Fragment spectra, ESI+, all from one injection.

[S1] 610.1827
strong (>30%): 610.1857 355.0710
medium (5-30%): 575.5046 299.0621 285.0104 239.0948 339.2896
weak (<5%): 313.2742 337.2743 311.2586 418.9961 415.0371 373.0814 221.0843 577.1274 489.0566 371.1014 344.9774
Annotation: Reads as siloxane background ion. This scan alone may not settle the call. (p = 0.93). It comes off at 7.6 min.

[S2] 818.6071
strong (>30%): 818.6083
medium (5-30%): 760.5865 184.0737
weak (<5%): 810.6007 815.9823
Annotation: Tentative composition C48H85NO7P+. This scan alone may not settle the call. It comes off at 6.7 min.

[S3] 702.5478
strong (>30%): 702.5389 [C39H77NO7P+ (precursor)] 339.2896 [C21H39O3+]
medium (5-30%): 574.5175 [C37H68NO3+] 364.2605 [C18H39NO4P+] 610.5884 561.5222 [C37H69O3+] 313.2733 [C19H37O3+] 390.2767 [C20H41NO4P+]
weak (<5%): 369.3532 [C27H45+] 575.5059 [C37H67O4+] 311.2578 [C19H35O3+] 279.2691 [C19H35O+] 462.2946 684.5311 [C39H75NO6P+ (loss of H2O)] 392.2921 [C20H43NO4P+] 535.5319 312.2638 610.1884
Annotation: Ion C39H77NO7P+, likely [M+H]+ of C39H76NO7P; structure open. Class: Glycerophospholipids. (p = 0.88). It comes off at 7.2 min.

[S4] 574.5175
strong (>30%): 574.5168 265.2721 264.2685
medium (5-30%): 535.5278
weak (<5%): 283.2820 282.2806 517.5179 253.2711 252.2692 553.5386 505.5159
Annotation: Ion formula C35H69NNaO3+; adduct and structure open. It comes off at 7.2 min.

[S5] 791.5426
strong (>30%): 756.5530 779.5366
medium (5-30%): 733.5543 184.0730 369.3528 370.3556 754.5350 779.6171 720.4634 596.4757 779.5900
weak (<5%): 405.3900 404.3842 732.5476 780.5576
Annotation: Tentative composition C43H78NNaO8P+. The selected precursor is its M+1 isotope peak. It comes off at 6.1 min.

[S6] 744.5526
strong (>30%): 744.5522 [C41H79NO8P+ (precursor)]
medium (5-30%): 184.0727 [C5H15NO4P+] 616.1743
weak (<5%): 557.1614 369.3528 [C27H45+] 676.2306 124.9993
Annotation: Tentative composition C41H79NO8P+. Class: Glycerophospholipids. (p = 0.86). It comes off at 6.1 min.

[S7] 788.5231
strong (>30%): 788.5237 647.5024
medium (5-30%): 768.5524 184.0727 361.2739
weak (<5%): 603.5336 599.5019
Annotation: Ion formula C45H75NO8P+; adduct and structure open. It comes off at 6.0 min.

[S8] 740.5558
strong (>30%): 740.5587 [C42H79NO7P+ (precursor)] 184.0732 [C5H15NO4P+]
medium (5-30%): 706.5379 599.5028 [C39H67O4+]
Annotation: Tentative composition C42H79NO7P+. This scan alone may not settle the call. (p = 0.79). It comes off at 6.0 min.

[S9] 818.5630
strong (>30%): 818.5701 [C47H81NO8P+ (precursor)]
medium (5-30%): 184.0731 [C5H15NO4P+] 794.5676
weak (<5%): 629.5426 759.4862 635.4926 804.5522 815.9420
Annotation: Ion C47H81NO8P+, likely [M+H]+ of C47H80NO8P; structure open. This scan alone may not settle the call. (p = 0.75). It comes off at 6.1 min.

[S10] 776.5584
strong (>30%): 776.5603 [C45H79NO7P+ (precursor)] 385.2746
medium (5-30%): 392.2933 635.5392 [C43H71O3+]
weak (<5%): 508.2826 [C27H43NO6P+] 307.2995 294.3146 758.5466
Annotation: Tentatively the lipid PE O-40:7 (C45H78NO7P, [M+H]+). (p = 0.51). It comes off at 7.3 min.

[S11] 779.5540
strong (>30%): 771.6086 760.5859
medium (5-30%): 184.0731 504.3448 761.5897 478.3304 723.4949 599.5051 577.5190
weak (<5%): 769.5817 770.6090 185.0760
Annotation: Tentative composition C40H80N2O10P+. Much of the strong signal is not assigned to this ion. It comes off at 6.8 min.

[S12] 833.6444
strong (>30%): 833.6508 [C47H91N2NaO6P+ (precursor)]
medium (5-30%): 822.6371 774.5775 [C44H82NNaO6P+ (loss of C3H9N)] 650.5838 184.0733
weak (<5%): 810.5988 788.6230 650.5251 811.6075
Annotation: Ion formula C47H91N2NaO6P+; adduct and structure open. Class: Sphingolipids. (p = 0.91). It comes off at 7.4 min.

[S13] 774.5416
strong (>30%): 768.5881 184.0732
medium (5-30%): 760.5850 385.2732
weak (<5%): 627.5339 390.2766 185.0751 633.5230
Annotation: Ion formula C45H77NO7P+; adduct and structure open. It comes off at 6.8 min.

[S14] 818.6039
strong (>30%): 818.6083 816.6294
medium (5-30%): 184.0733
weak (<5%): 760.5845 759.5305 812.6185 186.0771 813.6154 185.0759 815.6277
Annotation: Tentative composition C48H85NO7P+. This scan alone may not settle the call. It comes off at 7.2 min.

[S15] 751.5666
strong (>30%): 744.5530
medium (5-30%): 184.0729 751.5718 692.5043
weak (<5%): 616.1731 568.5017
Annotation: Ion formula C41H81N2NaO6P+; adduct and structure open. Much of the strong signal is not assigned to this ion. It comes off at 6.1 min.

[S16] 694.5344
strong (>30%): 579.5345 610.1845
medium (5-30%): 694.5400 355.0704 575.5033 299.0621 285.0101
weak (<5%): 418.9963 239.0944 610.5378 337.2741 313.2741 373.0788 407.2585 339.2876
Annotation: Tentative composition C37H77NO8P+. This scan alone may not settle the call. It comes off at 7.6 min.

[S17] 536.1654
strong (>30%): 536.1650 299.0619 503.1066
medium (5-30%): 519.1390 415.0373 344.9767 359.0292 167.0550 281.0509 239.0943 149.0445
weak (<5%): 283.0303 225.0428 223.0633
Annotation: Reads as siloxane background ion. (p = 0.95). It comes off at 7.0 min.

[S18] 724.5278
strong (>30%): 724.5283 [C41H75NO7P+ (precursor)] 361.2745 [C23H37O3+]
medium (5-30%): 364.2614 583.5087 [C39H67O3+]
weak (<5%): 484.2832 [C25H43NO6P+] 203.1781 [C15H23+] 279.2686 706.5189 266.2855 269.2268 438.2976
Annotation: Tentatively the lipid PE O-36:5 (C41H74NO7P, [M+H]+). (p = 0.59). It comes off at 6.7 min.

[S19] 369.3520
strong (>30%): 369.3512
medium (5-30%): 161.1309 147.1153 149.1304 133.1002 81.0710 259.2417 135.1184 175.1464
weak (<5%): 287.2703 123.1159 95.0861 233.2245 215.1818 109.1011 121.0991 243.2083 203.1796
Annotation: Ion formula C27H45+; adduct and structure open. This scan alone may not settle the call. It comes off at 6.1 min.

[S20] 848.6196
strong (>30%): 848.6183 [C49H87NO8P+ (precursor)]
medium (5-30%): 627.5349 [C41H71O4+] 184.0733 [C5H15NO4P+] 768.5544 [C43H79NO8P+ (loss of C6H8)]
weak (<5%): 341.3066 [C21H41O3+] 789.4835 845.8882 761.5844 790.6129
Annotation: Tentative composition C49H87NO8P+. Class: Glycerophospholipids. (p = 0.72). It comes off at 7.1 min.

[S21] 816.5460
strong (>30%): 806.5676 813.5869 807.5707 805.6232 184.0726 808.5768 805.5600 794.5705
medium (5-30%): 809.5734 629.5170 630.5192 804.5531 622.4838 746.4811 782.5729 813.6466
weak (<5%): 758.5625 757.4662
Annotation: Tentative composition C45H80NNaO8P+. This ion alone may not settle the call. Much of the strong signal is not assigned to this ion. It comes off at 6.1 min.

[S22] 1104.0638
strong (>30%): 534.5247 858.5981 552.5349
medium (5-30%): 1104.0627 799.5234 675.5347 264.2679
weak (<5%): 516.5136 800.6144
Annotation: Tentative composition C70H139N2O6+. Much of the strong signal is not assigned to this ion. It comes off at 7.2 min.

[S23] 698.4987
strong (>30%): 681.4724 [C42H65O7+ (loss of NH3)] 698.4977 [C42H68NO7+ (precursor)]
medium (5-30%): 119.0853 [C9H11+]
weak (<5%): 547.3983 [C33H55O6+] 413.3241
Annotation: Tentative composition C42H68NO7+. (p = 0.58). It comes off at 6.2 min.
Structure candidates for C42H64O7 [M+NH4]+, most likely first: CCCCCCCCCCCCCCCCCC(=O)OCC(O)C1OC(c2ccc(C)c(C)c2)OC2COC(c3ccc(C)c(C)c3)OC21: 0.14 | none of these: 0.86

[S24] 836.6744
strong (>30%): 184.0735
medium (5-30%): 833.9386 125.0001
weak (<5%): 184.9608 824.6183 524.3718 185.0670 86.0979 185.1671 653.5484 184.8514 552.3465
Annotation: Tentatively the lipid SM 44:5;O2 (C49H91N2O6P, [M+H]+). The selected precursor is its M+1 isotope peak. (p = 0.53). It comes off at 7.2 min.

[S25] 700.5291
strong (>30%): 700.5260 [C39H75NO7P+ (precursor)] 337.2744 [C21H37O3+]
medium (5-30%): 364.2603 [C18H39NO4P+] 559.5097 [C37H67O3+]
weak (<5%): 552.5094 460.2822 [C23H43NO6P+] 682.5165 [C39H73NO6P+ (loss of H2O)] 279.2687 [C19H35O+] 266.2810 693.5475 313.2737 593.1675 355.0654 420.2901 371.1050 551.5065 263.2373 135.1172
Annotation: Tentatively the lipid PE O-34:3 (C39H74NO7P, [M+H]+). (p = 0.57). It comes off at 6.8 min.

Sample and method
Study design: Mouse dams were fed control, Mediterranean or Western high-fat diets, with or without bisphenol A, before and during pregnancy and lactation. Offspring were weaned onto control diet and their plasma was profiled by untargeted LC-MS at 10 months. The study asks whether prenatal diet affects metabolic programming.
Run type: pooled QC
Dataset: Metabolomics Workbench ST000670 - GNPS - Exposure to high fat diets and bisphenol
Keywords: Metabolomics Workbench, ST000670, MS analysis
